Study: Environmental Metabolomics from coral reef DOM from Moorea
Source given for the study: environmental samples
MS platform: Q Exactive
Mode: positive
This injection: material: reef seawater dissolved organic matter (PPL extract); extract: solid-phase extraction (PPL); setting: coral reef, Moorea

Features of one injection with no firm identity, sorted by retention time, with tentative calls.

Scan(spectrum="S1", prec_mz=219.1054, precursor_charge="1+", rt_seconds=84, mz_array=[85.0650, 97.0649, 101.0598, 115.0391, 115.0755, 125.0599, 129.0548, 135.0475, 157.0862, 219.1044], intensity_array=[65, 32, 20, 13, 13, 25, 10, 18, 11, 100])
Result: Best ion formula, uncertain: C10H19O3S+. A better scan would help confirm this.
Peak assignments: 85.0650 C5H9O+ | 97.0649 C6H9O+ | 101.0598 C5H9O2+ | 115.0391 C5H7O3+ | 115.0755 C6H11O2+ | 125.0599 C7H9O2+ (loss of C3H10OS) | 129.0548 C6H9O3+ (loss of C4H10S) | 135.0475 C5H11O2S+ (loss of C5H8O) | 157.0862 C8H13O3+ (loss of C2H6S) | 219.1044 C10H19O3S+ precursor

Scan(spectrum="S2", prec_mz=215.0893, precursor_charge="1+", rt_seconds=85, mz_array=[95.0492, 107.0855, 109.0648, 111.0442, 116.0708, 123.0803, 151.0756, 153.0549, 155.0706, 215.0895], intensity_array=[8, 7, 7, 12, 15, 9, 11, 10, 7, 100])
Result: Likely formula C8H16O5 ([M+Na]+, ion C8H16NaO5+). A better scan would help confirm this.
Peak assignments: 95.0492 C6H7O+ | 107.0855 C8H11+ | 109.0648 C7H9O+ | 111.0442 C6H7O2+ | 123.0803 C8H11O+ (loss of H5NaO4) | 155.0706 C8H11O3+ (loss of H5NaO2) | 215.0895 C8H16NaO5+ precursor

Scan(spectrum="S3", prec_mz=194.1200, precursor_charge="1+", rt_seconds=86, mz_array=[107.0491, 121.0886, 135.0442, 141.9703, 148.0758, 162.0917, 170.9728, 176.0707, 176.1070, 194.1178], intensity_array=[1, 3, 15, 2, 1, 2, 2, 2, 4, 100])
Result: Likely formula C11H15NO2 ([M+H]+, ion C11H16NO2+).
Peak assignments: 107.0491 C7H7O+ (loss of C4H9NO) | 121.0886 C8H11N+• | 135.0442 C8H7O2+ (loss of C3H9N) | 148.0758 C9H10NO+ (loss of C2H6O) | 162.0917 C10H12NO+ (loss of CH4O) | 176.1070 C11H14NO+ (loss of H2O) | 194.1178 C11H16NO2+ precursor

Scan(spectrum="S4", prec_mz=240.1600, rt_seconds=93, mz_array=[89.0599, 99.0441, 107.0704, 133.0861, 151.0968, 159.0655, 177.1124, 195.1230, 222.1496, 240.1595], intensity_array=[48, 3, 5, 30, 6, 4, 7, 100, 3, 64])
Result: Best ion formula, uncertain: C13H22NO3+. A better scan would help confirm this.

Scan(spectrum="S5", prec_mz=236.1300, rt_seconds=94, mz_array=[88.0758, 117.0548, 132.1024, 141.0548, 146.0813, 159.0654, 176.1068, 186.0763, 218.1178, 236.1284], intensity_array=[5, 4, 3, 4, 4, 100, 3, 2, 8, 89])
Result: Best ion formula, uncertain: C13H18NO3+.

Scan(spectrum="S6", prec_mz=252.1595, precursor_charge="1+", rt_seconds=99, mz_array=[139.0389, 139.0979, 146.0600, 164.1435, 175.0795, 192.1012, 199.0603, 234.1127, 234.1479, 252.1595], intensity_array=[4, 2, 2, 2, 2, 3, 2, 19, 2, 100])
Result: Best ion formula, uncertain: C14H22NO3+. Another ion of the same compound would help confirm this.

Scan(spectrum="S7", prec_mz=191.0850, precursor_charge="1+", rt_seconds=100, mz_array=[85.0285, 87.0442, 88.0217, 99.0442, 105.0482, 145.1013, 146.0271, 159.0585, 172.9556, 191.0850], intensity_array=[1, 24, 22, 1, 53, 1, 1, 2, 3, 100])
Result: Likely formula C7H14N2O2S ([M+H]+, ion C7H15N2O2S+).
Peak assignments: 87.0442 C4H7O2+ | 88.0217 C3H6NS+ | 105.0482 C3H9N2S+ (loss of C4H6O2) | 159.0585 C6H11N2OS+ (loss of CH4O) | 191.0850 C7H15N2O2S+ precursor

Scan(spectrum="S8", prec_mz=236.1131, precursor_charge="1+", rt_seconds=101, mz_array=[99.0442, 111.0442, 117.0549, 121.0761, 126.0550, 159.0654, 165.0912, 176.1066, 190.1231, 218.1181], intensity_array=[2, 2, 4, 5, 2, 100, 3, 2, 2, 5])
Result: [M+NH4]+ of C9H14O6, probably triacetin, CC(=O)OCC(COC(C)=O)OC(C)=O.
Possible structures for C9H14O6 [M+NH4]+ (probability): triacetin, CC(=O)OCC(COC(C)=O)OC(C)=O (0.81) | 1,1-diacetyloxypropan-2-yl acetate, CC(=O)OC(C)C(OC(C)=O)OC(C)=O (0.04) | not listed (0.15)
Peak assignments: 159.0654 C7H11O4+ (loss of C2H7NO2)

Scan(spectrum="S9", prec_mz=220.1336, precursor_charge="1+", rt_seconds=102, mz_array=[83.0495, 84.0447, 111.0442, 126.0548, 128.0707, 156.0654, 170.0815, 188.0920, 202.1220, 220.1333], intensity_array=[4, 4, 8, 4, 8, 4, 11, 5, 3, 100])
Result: Likely formula C13H17NO2 ([M+H]+, ion C13H18NO2+).
Peak assignments: 83.0495 C5H7O+ | 84.0447 C4H6NO+ | 111.0442 C6H7O2+ | 126.0548 C6H8NO2+ (loss of C7H10) | 128.0707 C6H10NO2+ (loss of C7H8) | 202.1220 C13H16NO+ (loss of H2O) | 220.1333 C13H18NO2+ precursor

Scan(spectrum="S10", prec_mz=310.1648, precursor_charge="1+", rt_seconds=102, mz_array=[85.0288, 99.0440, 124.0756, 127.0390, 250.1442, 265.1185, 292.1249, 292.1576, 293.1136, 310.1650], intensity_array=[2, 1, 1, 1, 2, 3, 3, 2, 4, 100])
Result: Best ion formula, uncertain: C16H24NO5+. Another ion of the same compound would help confirm this.

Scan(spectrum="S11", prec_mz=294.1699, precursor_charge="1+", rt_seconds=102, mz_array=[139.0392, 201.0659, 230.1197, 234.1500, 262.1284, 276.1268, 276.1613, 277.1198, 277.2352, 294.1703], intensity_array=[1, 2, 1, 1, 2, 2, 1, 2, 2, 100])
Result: The ion is C16H24NO4+. A better scan would help confirm this.

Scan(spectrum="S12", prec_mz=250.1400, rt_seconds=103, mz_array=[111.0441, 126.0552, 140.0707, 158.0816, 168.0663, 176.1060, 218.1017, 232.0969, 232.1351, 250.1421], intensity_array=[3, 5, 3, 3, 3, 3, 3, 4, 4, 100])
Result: Fragments with one fitting formula: 158.0816 C7H12NO3+, 140.0707 C7H10NO2+, 126.0552 C6H8NO2+, 111.0441 C6H7O2+.

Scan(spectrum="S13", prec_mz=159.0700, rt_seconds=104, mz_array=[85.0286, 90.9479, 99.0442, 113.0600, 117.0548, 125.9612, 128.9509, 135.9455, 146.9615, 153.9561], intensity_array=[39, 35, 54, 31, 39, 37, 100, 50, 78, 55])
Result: Likely inorganic or metal-containing ion. A better scan would help confirm this.

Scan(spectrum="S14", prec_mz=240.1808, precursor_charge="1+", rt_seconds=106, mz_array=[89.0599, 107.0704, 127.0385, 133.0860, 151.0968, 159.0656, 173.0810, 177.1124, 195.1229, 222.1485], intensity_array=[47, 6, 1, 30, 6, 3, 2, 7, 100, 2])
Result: [M+NH4]+ of C10H22O5, probably 3,6,9,12-Tetraoxatetradecan-1-ol, CCOCCOCCOCCOCCO.
Possible structures for C10H22O5 [M+NH4]+ (probability): 3,6,9,12-Tetraoxatetradecan-1-ol, CCOCCOCCOCCOCCO (0.72) | not listed (0.28)
Peak assignments: 89.0599 C4H9O2+ | 107.0704 C4H11O3+ | 151.0968 C6H15O4+ (loss of C4H11NO) | 177.1124 C8H17O4+ (loss of C2H9NO) | 195.1229 C8H19O5+ (loss of C2H7N)

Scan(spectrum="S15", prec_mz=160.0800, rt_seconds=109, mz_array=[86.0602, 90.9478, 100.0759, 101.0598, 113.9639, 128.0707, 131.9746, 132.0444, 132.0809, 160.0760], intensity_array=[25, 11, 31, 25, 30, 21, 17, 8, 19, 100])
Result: Fragments with one fitting formula: 100.0759 C5H10NO+, 86.0602 C4H8NO+.

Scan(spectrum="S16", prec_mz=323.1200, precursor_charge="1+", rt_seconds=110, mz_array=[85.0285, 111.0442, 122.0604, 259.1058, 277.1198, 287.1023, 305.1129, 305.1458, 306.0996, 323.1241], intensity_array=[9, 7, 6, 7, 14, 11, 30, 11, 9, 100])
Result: Fragments with one fitting formula: 122.0604 C7H8NO+, 111.0442 C6H7O2+, 85.0285 C4H5O2+.

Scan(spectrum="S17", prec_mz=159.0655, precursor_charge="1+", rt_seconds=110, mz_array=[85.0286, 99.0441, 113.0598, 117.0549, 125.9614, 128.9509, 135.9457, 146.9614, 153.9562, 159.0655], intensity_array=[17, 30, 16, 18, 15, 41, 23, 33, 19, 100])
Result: The ion is C7H11O4+. Possibly formed in the source.

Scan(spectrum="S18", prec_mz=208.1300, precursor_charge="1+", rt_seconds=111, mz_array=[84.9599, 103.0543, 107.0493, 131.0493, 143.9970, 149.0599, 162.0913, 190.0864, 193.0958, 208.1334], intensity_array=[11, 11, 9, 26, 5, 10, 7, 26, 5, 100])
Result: No annotation.

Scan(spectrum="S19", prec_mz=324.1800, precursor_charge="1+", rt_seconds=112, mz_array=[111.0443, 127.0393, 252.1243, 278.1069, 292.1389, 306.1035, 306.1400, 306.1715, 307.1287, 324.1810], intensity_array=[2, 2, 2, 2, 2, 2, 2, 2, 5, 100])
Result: Best ion formula, uncertain: C17H26NO5+. A better scan would help confirm this.

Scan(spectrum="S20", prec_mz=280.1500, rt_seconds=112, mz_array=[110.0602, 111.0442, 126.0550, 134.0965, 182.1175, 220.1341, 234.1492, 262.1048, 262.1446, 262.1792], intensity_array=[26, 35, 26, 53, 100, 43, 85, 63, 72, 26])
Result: Not annotated.

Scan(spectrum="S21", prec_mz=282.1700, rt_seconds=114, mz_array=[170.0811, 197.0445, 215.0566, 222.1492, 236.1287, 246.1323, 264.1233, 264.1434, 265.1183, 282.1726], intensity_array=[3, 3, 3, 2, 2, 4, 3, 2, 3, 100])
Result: Precursor loses C2H6O to 236.1287, C2H4O2 to 222.1492.

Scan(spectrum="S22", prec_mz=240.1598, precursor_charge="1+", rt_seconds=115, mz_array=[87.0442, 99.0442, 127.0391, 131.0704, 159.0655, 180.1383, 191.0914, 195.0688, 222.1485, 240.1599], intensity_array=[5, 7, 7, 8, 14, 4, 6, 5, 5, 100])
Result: The ion is C13H22NO3+.
Peak assignments: 87.0442 C4H7O2+ | 99.0442 C5H7O2+ | 127.0391 C6H7O3+ | 131.0704 C6H11O3+ | 180.1383 C11H18NO+ (loss of C2H4O2) | 222.1485 C13H20NO2+ (loss of H2O) | 240.1599 C13H22NO3+ precursor

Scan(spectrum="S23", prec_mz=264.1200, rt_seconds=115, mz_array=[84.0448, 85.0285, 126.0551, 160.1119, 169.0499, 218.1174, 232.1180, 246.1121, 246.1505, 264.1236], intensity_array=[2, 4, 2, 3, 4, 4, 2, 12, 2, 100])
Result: Fragments with one fitting formula: 169.0499 C8H9O4+, 126.0551 C6H8NO2+, 85.0285 C4H5O2+, 84.0448 C4H6NO+.

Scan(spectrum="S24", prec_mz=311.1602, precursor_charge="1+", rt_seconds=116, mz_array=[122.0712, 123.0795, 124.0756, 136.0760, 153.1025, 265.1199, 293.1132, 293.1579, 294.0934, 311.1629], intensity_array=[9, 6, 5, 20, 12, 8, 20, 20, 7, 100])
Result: Likely metal adduct ion.

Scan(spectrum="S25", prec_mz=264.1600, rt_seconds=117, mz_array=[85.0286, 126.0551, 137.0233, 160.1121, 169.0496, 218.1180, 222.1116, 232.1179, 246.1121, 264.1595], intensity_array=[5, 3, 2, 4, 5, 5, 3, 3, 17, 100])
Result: Best ion formula, uncertain: C15H22NO3+.

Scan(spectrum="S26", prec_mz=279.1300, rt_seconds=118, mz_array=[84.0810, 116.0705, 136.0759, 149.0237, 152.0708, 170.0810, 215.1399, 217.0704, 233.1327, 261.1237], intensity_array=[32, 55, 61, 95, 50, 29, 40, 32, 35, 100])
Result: Fragments with one fitting formula: 152.0708 C8H10NO2+, 136.0759 C8H10NO+, 116.0705 C5H10NO2+, 84.0810 C5H10N+. Commonly read as 136.0759 (tyrosine immonium), 84.0810 (lysine or pipecolate immonium), though other structures fit.

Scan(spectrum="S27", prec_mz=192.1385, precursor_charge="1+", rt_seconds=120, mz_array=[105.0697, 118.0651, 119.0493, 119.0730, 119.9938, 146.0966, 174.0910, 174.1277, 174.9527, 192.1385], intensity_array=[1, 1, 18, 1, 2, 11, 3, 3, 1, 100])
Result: [M+H]+ of C12H17NO, probably DEET, CCN(CC)C(=O)c1cccc(C)c1.
Possible structures for C12H17NO [M+H]+ (probability): DEET, CCN(CC)C(=O)c1cccc(C)c1 (0.77) | not listed (0.23)
Peak assignments: 105.0697 C8H9+ (loss of C4H9NO) | 118.0651 C8H8N+ (loss of C4H10O) | 119.0493 C8H7O+ (loss of C4H11N) | 146.0966 C10H12N+ (loss of C2H6O) | 174.1277 C12H16N+ (loss of H2O) | 192.1385 C12H18NO+ precursor

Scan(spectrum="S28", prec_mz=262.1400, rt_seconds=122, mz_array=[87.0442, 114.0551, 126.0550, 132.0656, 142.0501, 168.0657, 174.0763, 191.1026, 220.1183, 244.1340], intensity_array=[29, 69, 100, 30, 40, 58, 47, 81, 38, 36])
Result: Formula candidates: C10H20N3O5+, score 0.54. Top candidate: [M+H]+ of C10H19N3O5. Assuming C10H20N3O5+: assigned ions: 220.1183 C9H18NO5+, 191.1026 C7H15N2O4+, 174.0763 C7H12NO4+, 168.0657 C8H10NO3+, 142.0501 C6H8NO3+, 132.0656 C5H10NO3+, 126.0550 C6H8NO2+, 114.0551 C5H8NO2+, 87.0442 C4H7O2+.

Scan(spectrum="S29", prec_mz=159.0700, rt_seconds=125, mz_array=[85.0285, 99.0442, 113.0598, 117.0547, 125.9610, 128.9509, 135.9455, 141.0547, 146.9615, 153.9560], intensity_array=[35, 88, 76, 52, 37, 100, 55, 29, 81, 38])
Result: Likely inorganic or metal-containing ion. A better scan would help confirm this.

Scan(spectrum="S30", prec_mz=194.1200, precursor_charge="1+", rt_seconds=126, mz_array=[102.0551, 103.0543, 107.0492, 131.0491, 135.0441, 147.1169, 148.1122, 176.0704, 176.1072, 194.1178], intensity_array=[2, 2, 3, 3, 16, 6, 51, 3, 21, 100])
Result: Likely formula C11H15NO2 ([M+H]+, ion C11H16NO2+).
Peak assignments: 103.0543 C8H7+ (loss of C3H9NO2) | 107.0492 C7H7O+ (loss of C4H9NO) | 131.0491 C9H7O+ (loss of C2H9NO) | 135.0441 C8H7O2+ (loss of C3H9N) | 148.1122 C10H14N+ (loss of CH2O2) | 176.1072 C11H14NO+ (loss of H2O) | 194.1178 C11H16NO2+ precursor

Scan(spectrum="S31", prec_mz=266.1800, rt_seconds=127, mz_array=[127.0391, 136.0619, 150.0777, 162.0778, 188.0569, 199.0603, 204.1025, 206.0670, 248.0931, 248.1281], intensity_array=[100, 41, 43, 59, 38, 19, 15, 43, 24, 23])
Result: Unknown.

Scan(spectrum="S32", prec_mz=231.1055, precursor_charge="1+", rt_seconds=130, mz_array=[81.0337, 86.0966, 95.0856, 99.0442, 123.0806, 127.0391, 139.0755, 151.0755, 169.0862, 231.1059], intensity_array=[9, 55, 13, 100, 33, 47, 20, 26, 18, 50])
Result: Fragments with one fitting formula: 127.0391 C6H7O3+, 123.0806 C8H11O+, 99.0442 C5H7O2+, 95.0856 C7H11+, 81.0337 C5H5O+.

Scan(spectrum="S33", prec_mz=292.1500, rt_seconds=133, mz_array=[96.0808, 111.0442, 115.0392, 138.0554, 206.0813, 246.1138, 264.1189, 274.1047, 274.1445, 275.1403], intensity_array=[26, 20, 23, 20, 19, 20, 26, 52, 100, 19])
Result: Precursor loses C2H4 to 264.1189. Fragments with one fitting formula: 115.0392 C5H7O3+, 111.0442 C6H7O2+, 96.0808 C6H10N+.

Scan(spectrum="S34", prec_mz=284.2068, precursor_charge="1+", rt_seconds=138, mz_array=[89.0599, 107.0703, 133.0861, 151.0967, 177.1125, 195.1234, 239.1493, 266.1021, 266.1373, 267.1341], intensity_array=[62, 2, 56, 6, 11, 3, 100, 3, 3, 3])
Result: Tentatively 3,6,9,12,15-Pentaoxaheptadecan-1-ol, CCOCCOCCOCCOCCOCCO (C12H26O6, [M+NH4]+). Class: Organooxygen compounds.
Possible structures for C12H26O6 [M+NH4]+ (probability): 3,6,9,12,15-Pentaoxaheptadecan-1-ol, CCOCCOCCOCCOCCOCCO (0.54) | not listed (0.46)
Peak assignments: 89.0599 C4H9O2+ | 133.0861 C6H13O3+ | 151.0967 C6H15O4+ | 239.1493 C10H23O6+ (loss of C2H7N)
